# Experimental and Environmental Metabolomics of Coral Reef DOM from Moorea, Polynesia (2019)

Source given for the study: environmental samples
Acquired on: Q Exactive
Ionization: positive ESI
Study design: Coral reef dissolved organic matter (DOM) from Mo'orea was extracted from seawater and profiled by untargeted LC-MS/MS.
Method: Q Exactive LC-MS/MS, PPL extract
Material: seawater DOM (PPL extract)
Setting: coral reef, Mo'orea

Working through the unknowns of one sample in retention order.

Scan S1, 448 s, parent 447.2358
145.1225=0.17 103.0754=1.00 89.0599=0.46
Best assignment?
Candidate ion formulas, none certain: C23H36NaO7+, score 0.28. Low-mass fragments fit 145.1225 C8H17O2+, 103.0754 C5H11O2+, 89.0599 C4H9O2+.

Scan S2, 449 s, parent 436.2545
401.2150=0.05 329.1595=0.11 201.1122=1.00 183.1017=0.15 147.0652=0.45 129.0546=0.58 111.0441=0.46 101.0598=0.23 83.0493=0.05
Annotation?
Assigned ions: 201.1122 C10H17O4+, 129.0546 C6H9O3+. Tentatively (AA-BD)2 linear, O=C(O)CCCCC(=O)OCCCCOC(=O)CCCCC(=O)OCCCCO (C20H34O9, [M+NH4]+). Class: Hydroxy acids and derivatives. Estimated probability 0.63.
Possible structures for C20H34O9 [M+NH4]+ (probability): (AA-BD)2 linear, O=C(O)CCCCC(=O)OCCCCOC(=O)CCCCC(=O)OCCCCO (0.63); something else (0.37)

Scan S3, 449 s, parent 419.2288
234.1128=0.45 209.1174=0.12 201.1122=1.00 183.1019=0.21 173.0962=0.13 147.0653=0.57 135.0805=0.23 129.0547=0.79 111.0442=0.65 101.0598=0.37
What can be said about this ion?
Peaks explained: 201.1122 C10H17O4+, 129.0547 C6H9O3+, 111.0442 C6H7O2+. Tentatively (AA-BD)2 linear, O=C(O)CCCCC(=O)OCCCCOC(=O)CCCCC(=O)OCCCCO (C20H34O9, [M+H]+). Estimated probability 0.58.
Possible structures for C20H34O9 [M+H]+ (probability): (AA-BD)2 linear, O=C(O)CCCCC(=O)OCCCCOC(=O)CCCCC(=O)OCCCCO (0.58); something else (0.42)

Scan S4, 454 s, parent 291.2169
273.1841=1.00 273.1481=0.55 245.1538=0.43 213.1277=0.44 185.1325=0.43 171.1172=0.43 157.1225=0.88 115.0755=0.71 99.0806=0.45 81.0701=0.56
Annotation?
Tentative composition C15H31O5+. This scan alone may not settle the call. Estimated probability 0.74.

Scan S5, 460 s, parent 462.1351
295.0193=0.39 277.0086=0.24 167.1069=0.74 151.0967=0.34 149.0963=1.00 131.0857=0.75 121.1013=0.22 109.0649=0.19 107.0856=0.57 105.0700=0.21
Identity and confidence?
Low-mass fragments fit 167.1069 C10H15O2+, 151.0967 C6H15O4+, 149.0963 C10H13O+, 131.0857 C10H11+, 121.1013 C9H13+, 109.0649 C7H9O+, 107.0856 C8H11+, 105.0700 C8H9+.

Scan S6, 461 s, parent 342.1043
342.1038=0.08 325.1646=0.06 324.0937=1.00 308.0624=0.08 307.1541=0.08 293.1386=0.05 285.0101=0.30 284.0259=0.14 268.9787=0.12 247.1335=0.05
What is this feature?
Candidate ion formulas, none certain: C21H13FN3O+, score 0.63. The first would be C21H12FN3O as [M+H]+. Mass differences fit H2O to 324.0937.

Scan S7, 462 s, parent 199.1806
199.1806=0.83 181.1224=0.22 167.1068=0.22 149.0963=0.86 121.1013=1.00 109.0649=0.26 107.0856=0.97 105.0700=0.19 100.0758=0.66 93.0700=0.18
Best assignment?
Likely formula C11H22N2O ([M+H]+, ion C11H23N2O+). Estimated probability 0.87.

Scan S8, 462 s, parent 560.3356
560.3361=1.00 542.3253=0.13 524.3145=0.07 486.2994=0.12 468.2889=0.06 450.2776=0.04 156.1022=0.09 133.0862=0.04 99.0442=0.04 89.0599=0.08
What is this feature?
Candidate ion formulas, none certain: C28H51NO8P+, score 0.81. The first would be C28H50NO8P as [M+H]+. Under C28H51NO8P+: fragments: 542.3253 C28H49NO7P+, 486.2994 C25H45NO6P+, 156.1022 C8H14NO2+. Mass differences fit H2O to 542.3253, 2 H2O to 524.3145.

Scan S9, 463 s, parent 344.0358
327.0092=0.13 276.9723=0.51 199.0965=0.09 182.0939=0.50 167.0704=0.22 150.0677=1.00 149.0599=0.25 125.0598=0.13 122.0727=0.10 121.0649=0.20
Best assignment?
Candidate ion formulas, none certain: C14H15ClNO5S+, score 0.39. Mass differences fit NH3 to 327.0092. Low-mass fragments fit 125.0598 C7H9O2+, 121.0649 C8H9O+.

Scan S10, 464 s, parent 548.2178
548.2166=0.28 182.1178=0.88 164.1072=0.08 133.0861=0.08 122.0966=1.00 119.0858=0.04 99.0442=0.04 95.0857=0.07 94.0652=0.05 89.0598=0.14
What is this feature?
Candidate ion formulas, none certain: C24H40NO9P2+, score 0.46; C20H38NO16+, score 0.34. Low-mass fragments fit 164.1072 C10H14NO+, 133.0861 C6H13O3+, 122.0966 C8H12N+, 95.0857 C7H11+, 94.0652 C6H8N+, 89.0598 C4H9O2+.

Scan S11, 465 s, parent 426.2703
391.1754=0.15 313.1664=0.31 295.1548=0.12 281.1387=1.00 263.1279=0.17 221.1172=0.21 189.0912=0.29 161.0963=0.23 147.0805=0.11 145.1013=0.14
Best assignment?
Tentative composition C19H40NO9+. This spectrum alone may not be enough to confirm it.

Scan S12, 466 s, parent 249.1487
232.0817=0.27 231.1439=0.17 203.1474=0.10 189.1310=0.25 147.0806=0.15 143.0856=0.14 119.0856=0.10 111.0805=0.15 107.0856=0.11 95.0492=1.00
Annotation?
Candidate ion formulas, none certain: C15H21O3+, score 0.19. Low-mass fragments fit 143.0856 C11H11+, 119.0856 C9H11+, 111.0805 C7H11O+, 107.0856 C8H11+, 95.0492 C6H7O+.

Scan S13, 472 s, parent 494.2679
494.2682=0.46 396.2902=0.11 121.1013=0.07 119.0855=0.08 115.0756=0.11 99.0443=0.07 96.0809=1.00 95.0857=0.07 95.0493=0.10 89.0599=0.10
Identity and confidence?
Candidate ion formulas, none certain: C26H41NO6P+, score 0.10. Mass differences fit H3PO4 to 396.2902. Low-mass fragments fit 121.1013 C9H13+, 119.0855 C9H11+, 115.0756 C6H11O2+, 99.0443 C5H7O2+, 96.0809 C6H10N+, 95.0857 C7H11+, 95.0493 C6H7O+, 89.0599 C4H9O2+.

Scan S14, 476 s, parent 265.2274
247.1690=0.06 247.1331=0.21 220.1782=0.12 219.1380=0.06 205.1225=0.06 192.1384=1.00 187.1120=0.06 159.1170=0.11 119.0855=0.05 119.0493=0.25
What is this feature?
Tentative composition C16H29N2O+. This spectrum alone may not be enough to confirm it. Estimated probability 0.67.

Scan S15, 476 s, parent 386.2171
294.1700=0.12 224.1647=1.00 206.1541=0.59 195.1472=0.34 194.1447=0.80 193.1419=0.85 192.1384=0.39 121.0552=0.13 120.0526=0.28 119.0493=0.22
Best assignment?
Likely formula C19H31NO7 ([M+H]+, ion C19H32NO7+). This scan alone may not settle the call. Estimated probability 0.81.

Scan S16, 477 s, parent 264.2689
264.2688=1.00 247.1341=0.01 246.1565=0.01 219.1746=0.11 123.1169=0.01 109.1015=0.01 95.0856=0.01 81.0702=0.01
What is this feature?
The ion is C18H34N+. This scan alone may not settle the call.

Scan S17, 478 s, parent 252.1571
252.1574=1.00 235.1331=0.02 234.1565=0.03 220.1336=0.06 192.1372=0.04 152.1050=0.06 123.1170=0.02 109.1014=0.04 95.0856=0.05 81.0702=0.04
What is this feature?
Peaks explained: 152.1050 C7H15NNaO+, 109.1014 C8H13+, 95.0856 C7H11+, 81.0702 C6H9+. Tentative composition C12H23NNaO3+. Estimated probability 0.51.

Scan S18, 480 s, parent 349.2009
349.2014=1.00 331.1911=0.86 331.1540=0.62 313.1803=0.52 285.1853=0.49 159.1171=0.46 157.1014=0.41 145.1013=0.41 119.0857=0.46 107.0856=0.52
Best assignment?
Fragment formulas: 331.1911 C20H27O4+, 313.1803 C20H25O3+, 285.1853 C19H25O2+, 107.0856 C8H11+. Likely formula C20H28O5 ([M+H]+, ion C20H29O5+). Estimated probability 0.89.

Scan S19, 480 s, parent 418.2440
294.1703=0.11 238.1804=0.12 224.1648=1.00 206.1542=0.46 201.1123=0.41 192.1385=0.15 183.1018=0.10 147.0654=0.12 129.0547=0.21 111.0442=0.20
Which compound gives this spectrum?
Main product ions: 224.1648 C13H22NO2+, 206.1542 C13H20NO+. Tentative composition C20H36NO8+. Estimated probability 0.74.

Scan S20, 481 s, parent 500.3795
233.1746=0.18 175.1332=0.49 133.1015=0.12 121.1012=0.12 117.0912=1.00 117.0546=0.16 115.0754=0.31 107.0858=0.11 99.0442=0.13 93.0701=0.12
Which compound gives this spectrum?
Main product ions: 233.1746 C12H25O4+, 175.1332 C9H19O3+, 117.0912 C6H13O2+, 115.0754 C6H11O2+. [M+NH4]+ of C24H50O9; probably PPG (8), CC(O)COC(C)COC(C)COC(C)COC(C)COC(C)COC(C)COC(C)CO or a near isomer. Class: Organooxygen compounds. Estimated probability 0.79.
Possible structures for C24H50O9 [M+NH4]+ (probability): PPG (8), CC(O)COC(C)COC(C)COC(C)COC(C)COC(C)COC(C)COC(C)CO (0.21); something else (0.79)

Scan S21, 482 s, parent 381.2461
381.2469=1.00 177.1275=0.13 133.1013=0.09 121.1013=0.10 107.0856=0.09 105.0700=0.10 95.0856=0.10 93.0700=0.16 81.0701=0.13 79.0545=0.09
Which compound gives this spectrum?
Candidate ion formulas, none certain: C22H37O3S+, score 0.56. Under C22H37O3S+: fragments: 177.1275 C12H17O+, 121.1013 C9H13+, 105.0700 C8H9+, 95.0856 C7H11+, 93.0700 C7H9+, 81.0701 C6H9+.

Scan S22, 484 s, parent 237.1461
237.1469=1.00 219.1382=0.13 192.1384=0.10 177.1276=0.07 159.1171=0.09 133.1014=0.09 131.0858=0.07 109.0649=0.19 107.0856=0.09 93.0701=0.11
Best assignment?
Unassigned.

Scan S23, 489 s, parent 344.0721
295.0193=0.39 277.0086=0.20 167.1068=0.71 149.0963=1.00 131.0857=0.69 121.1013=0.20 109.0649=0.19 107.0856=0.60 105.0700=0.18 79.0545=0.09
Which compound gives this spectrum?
Candidate ion formulas, none certain: C15H19ClNO4S+, score 0.16. Low-mass fragments fit 131.0857 C10H11+, 121.1013 C9H13+, 109.0649 C7H9O+, 107.0856 C8H11+, 105.0700 C8H9+, 79.0545 C6H7+.

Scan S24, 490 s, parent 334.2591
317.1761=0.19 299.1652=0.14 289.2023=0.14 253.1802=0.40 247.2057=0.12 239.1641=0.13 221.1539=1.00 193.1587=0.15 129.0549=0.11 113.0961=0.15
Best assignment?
Main product ions: 253.1802 C15H25O3+, 239.1641 C14H23O3+, 221.1539 C14H21O2+, 129.0549 C6H9O3+, 113.0961 C7H13O+. Likely formula C17H32O5 ([M+NH4]+, ion C17H36NO5+). Estimated probability 0.89.

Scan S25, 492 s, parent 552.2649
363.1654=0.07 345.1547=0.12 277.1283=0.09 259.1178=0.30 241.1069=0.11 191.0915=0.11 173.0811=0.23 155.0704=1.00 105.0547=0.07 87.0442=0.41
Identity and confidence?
Peaks explained: 259.1178 C12H19O6+, 155.0704 C8H11O3+, 87.0442 C4H7O2+. Likely CC(O)CC(=O)OC(C)CC(=O)OC(C)CC(=O)OC(C)CC(=O)OC(C)CC(=O)OC(C)CC(=O)O (C24H38O13, [M+NH4]+). Class: Carboxylic acids and derivatives. Estimated probability 0.76.
Possible structures for C24H38O13 [M+NH4]+ (probability): CC(O)CC(=O)OC(C)CC(=O)OC(C)CC(=O)OC(C)CC(=O)OC(C)CC(=O)OC(C)CC(=O)O (0.76); something else (0.24)

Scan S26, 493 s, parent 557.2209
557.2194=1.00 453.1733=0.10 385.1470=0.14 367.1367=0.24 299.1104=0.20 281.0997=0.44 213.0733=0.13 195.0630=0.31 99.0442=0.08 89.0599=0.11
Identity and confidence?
Assigned ions: 385.1470 C16H26NaO9+, 367.1367 C16H24NaO8+, 299.1104 C12H20NaO7+, 281.0997 C12H18NaO6+, 213.0733 C8H14NaO5+, 195.0630 C8H12NaO4+. Likely CC(O)CC(=O)OC(C)CC(=O)OC(C)CC(=O)OC(C)CC(=O)OC(C)CC(=O)OC(C)CC(=O)O (C24H38O13, [M+Na]+). Class: Carboxylic acids and derivatives. Estimated probability 0.74.
Possible structures for C24H38O13 [M+Na]+ (probability): CC(O)CC(=O)OC(C)CC(=O)OC(C)CC(=O)OC(C)CC(=O)OC(C)CC(=O)OC(C)CC(=O)O (0.74); something else (0.26)

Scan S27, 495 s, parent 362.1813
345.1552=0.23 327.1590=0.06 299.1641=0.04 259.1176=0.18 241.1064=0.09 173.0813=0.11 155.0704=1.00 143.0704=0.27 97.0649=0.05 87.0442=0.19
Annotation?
Fragment formulas: 345.1552 C16H25O8+, 155.0704 C8H11O3+, 143.0704 C7H11O3+, 87.0442 C4H7O2+. Tentatively CC1CC(=O)OC(C)CC(=O)OC(C)CC(=O)OC(C)CC(=O)O1 (C16H24O8, [M+NH4]+). Estimated probability 0.52.
Possible structures for C16H24O8 [M+NH4]+ (probability): CC1CC(=O)OC(C)CC(=O)OC(C)CC(=O)OC(C)CC(=O)O1 (0.52); something else (0.48)

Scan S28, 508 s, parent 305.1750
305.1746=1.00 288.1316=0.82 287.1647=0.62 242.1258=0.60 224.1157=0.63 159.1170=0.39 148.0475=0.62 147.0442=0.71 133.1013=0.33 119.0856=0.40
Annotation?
The ion is C18H25O4+. Estimated probability 1.00.

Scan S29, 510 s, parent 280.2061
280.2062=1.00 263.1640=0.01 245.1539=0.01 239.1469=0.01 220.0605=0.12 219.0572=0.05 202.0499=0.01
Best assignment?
Tentative composition C20H26N+. This scan alone may not settle the call.

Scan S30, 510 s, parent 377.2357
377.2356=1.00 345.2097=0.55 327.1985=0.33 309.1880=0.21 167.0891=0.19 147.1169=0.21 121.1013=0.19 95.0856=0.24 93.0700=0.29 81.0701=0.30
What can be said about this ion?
Tentative composition C19H37O5S+. This spectrum alone may not be enough to confirm it. Estimated probability 0.61.
